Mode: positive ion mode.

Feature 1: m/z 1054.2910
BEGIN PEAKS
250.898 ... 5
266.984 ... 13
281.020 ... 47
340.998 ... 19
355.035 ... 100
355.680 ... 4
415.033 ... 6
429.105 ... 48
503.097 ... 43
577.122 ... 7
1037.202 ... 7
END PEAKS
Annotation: Reads as siloxane background ion. A better scan would help confirm this. Estimated probability 0.93. It comes off at 67.3 min.

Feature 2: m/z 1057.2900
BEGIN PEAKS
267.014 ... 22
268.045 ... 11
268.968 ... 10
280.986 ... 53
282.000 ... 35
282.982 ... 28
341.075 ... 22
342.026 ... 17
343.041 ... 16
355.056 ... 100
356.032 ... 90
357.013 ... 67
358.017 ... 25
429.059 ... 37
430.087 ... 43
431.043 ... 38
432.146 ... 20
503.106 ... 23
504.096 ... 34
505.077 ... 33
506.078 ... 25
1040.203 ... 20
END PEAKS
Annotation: Reads as siloxane background ion. A better scan would help confirm this. Estimated probability 0.93. It comes off at 67.4 min.

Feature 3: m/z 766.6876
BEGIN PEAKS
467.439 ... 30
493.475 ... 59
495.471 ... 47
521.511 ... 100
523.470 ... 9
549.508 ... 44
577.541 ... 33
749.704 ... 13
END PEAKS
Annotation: The ion is C47H92NO6+. A better scan would help confirm this. It comes off at 67.6 min.

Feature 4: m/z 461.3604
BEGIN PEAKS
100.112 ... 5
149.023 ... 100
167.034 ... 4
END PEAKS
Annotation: C29H49O4+; most likely C29H48O4 as [M+H]+. No structure assigned. Likely class: Benzene and substituted derivatives. Estimated probability 0.91. It comes off at 67.8 min.
Structure candidates for C29H48O4 [M+H]+, most likely first: 1-O-decyl 2-O-undecyl benzene-1,2-dicarboxylate, CCCCCCCCCCCOC(=O)c1ccccc1C(=O)OCCCCCCCCCC: 16%; 2-henicosoxycarbonylbenzoic acid, CCCCCCCCCCCCCCCCCCCCCOC(=O)c1ccccc1C(=O)O: 10%; 2-O-heptan-2-yl 1-O-tetradecyl benzene-1,2-dicarboxylate, CCCCCCCCCCCCCCOC(=O)c1ccccc1C(=O)OC(C)CCCCC: 3%; not listed: 71%
Assigned peaks: 149.023: C8H5O3+; 167.034: C8H7O4+

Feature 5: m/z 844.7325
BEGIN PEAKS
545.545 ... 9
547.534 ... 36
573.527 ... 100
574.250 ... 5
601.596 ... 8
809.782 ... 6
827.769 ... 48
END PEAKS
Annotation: The ion is C53H98NO6+. A better scan would help confirm this. It comes off at 67.9 min.

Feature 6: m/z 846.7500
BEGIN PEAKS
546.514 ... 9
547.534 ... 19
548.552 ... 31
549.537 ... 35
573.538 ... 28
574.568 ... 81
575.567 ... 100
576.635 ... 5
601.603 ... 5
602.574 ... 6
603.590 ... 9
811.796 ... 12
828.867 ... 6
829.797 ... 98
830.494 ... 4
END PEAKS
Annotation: Best ion formula, uncertain: C53H100NO6+. A better scan would help confirm this. It comes off at 67.9 min.

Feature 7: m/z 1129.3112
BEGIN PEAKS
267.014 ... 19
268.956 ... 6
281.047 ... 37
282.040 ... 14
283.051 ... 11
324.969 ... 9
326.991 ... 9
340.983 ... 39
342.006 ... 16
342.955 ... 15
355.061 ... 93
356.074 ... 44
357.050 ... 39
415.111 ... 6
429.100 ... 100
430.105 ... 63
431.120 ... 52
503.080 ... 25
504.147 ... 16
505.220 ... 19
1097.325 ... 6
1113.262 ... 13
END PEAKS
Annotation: Reads as siloxane background ion. A better scan would help confirm this. Estimated probability 0.93. It comes off at 68.2 min.

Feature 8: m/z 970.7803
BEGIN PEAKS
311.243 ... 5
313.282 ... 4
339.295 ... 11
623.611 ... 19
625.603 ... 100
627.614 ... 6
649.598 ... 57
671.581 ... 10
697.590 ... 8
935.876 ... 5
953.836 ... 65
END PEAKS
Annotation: The ion is C63H104NO6+. A better scan would help confirm this. It comes off at 68.3 min.

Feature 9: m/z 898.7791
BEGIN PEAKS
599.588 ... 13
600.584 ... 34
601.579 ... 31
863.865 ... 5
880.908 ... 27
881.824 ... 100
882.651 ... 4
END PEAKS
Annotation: The ion is C57H104NO6+. A better scan would help confirm this. Some main peaks are unassigned, so the spectrum may be mixed. It comes off at 68.3 min.

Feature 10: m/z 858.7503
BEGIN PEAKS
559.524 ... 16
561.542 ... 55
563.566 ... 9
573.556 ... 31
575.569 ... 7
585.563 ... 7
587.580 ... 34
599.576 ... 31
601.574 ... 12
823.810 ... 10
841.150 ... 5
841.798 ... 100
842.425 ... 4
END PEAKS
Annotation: The ion is C54H100NO6+. A better scan would help confirm this. It comes off at 68.7 min.

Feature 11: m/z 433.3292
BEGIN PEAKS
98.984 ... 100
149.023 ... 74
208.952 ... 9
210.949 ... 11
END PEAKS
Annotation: Best ion formula, uncertain: C27H45O4+. Some main peaks are unassigned, so the spectrum may be mixed. It comes off at 68.7 min.

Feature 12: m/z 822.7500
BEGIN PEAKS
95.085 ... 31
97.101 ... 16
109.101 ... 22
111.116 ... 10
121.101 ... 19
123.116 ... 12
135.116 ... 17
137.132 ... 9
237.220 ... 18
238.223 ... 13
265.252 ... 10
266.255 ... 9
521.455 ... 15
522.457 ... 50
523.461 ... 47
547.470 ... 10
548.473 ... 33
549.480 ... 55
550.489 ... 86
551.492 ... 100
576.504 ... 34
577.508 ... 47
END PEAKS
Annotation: The ion is C51H100NO6+. It comes off at 68.7 min.

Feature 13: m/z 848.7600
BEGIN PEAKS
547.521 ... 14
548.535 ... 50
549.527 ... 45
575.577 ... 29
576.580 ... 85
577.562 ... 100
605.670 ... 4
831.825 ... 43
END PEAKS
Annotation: Best ion formula, uncertain: C53H100NO6+. What was isolated is the M+2 isotope of that ion. It comes off at 68.8 min.

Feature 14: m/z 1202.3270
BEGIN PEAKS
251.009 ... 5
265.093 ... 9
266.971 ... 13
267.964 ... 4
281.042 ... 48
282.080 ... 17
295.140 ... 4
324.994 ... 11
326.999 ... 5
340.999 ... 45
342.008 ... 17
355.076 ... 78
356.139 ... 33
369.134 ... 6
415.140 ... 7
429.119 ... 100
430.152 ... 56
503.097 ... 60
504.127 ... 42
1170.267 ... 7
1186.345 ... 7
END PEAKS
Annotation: Reads as siloxane background ion. A better scan would help confirm this. Estimated probability 0.93. It comes off at 68.8 min.

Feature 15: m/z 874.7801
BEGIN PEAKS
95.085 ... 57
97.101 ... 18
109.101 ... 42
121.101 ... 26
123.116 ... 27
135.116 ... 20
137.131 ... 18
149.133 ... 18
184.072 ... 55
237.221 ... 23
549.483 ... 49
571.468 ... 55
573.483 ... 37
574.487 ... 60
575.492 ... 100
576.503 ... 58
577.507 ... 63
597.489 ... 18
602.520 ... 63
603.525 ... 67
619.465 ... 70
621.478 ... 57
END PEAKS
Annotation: By mass alone: 135.116 C10H15+, 123.116 C9H15+, 121.101 C9H13+, 109.101 C8H13+, 97.101 C7H13+, 95.085 C7H11+. It comes off at 68.9 min.

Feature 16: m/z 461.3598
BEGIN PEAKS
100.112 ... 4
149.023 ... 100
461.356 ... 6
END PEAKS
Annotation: C29H49O4+; most likely C29H48O4 as [M+H]+. No structure assigned. Likely class: Benzene and substituted derivatives. Estimated probability 0.91. It comes off at 69.1 min.
Structure candidates for C29H48O4 [M+H]+, most likely first: 1-O-decyl 2-O-undecyl benzene-1,2-dicarboxylate, CCCCCCCCCCCOC(=O)c1ccccc1C(=O)OCCCCCCCCCC: 16%; 2-henicosoxycarbonylbenzoic acid, CCCCCCCCCCCCCCCCCCCCCOC(=O)c1ccccc1C(=O)O: 10%; 2-O-heptan-2-yl 1-O-tetradecyl benzene-1,2-dicarboxylate, CCCCCCCCCCCCCCOC(=O)c1ccccc1C(=O)OC(C)CCCCC: 3%; not listed: 71%
Assigned peaks: 149.023: C8H5O3+; 461.356: C29H49O4+ precursor

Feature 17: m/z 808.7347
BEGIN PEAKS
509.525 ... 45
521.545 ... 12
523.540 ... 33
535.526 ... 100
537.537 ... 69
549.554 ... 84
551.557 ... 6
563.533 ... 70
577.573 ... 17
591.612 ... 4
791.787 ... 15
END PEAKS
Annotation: Best ion formula, uncertain: C50H98NO6+. A better scan would help confirm this. It comes off at 69.2 min.

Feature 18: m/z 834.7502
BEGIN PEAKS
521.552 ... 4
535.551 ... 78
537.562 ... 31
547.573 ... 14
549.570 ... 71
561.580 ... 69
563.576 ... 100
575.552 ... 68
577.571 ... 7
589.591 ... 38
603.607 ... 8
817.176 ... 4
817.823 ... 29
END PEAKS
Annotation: Best ion formula, uncertain: C52H100NO6+. It comes off at 69.3 min.

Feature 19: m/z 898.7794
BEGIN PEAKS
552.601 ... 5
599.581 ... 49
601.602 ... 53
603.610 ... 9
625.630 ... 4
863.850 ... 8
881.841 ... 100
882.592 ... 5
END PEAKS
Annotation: Best ion formula, uncertain: C57H104NO6+. A better scan would help confirm this. It comes off at 69.3 min.

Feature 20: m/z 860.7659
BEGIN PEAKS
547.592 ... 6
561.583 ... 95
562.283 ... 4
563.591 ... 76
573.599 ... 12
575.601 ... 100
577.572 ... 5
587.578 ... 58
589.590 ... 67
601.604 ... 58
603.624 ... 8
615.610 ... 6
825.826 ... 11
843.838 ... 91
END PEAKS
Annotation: Best ion formula, uncertain: C54H102NO6+. A better scan would help confirm this. It comes off at 69.4 min.

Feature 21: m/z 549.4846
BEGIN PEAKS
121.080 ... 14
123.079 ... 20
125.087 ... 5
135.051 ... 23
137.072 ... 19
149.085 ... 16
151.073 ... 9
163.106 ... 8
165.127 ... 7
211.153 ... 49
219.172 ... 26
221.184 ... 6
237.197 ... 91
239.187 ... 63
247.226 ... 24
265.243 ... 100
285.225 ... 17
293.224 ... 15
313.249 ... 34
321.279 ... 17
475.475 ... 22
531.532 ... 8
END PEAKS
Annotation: The ion is C35H65O4+. A better scan would help confirm this. Some main peaks are unassigned, so the spectrum may be mixed. It comes off at 69.7 min.

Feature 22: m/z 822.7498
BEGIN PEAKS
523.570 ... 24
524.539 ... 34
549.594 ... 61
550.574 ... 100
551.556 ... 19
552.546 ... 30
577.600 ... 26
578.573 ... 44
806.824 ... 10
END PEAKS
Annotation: Best ion formula, uncertain: C51H100NO6+. A better scan would help confirm this. It comes off at 69.7 min.

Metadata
Sample origin: Mus musculus
Instrument: LTQ Orbitrap Velos
Sample: time: 4 days; method: lipidomics LC-MS/MS positive mode, LTQ Orbitrap Velos; material: lung
Project: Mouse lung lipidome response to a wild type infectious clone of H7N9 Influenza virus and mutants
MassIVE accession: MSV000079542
